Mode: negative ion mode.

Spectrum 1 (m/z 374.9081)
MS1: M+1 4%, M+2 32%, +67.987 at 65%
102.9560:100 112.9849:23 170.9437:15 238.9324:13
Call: Probably not a sample metabolite as such: salt cluster ion, C5H5O10ClNa5-. Confidence 0.97. RT = 1229 s CE 25.

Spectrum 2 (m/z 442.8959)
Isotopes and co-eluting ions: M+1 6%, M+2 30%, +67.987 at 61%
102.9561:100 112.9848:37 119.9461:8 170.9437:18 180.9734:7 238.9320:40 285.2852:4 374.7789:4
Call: Reads as inorganic or metal-containing ion. Confidence 0.80. RT = 1229 s CE 25.

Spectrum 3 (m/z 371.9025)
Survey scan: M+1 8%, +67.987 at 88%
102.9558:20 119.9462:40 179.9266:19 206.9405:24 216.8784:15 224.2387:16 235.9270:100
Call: Reads as inorganic or metal-containing ion. This scan alone may not settle the call. Confidence 0.78. RT = 1229 s CE 25.

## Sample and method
Organism: Homo sapiens
Acquired on: ABI Sciex 6600 TripleTOF
Study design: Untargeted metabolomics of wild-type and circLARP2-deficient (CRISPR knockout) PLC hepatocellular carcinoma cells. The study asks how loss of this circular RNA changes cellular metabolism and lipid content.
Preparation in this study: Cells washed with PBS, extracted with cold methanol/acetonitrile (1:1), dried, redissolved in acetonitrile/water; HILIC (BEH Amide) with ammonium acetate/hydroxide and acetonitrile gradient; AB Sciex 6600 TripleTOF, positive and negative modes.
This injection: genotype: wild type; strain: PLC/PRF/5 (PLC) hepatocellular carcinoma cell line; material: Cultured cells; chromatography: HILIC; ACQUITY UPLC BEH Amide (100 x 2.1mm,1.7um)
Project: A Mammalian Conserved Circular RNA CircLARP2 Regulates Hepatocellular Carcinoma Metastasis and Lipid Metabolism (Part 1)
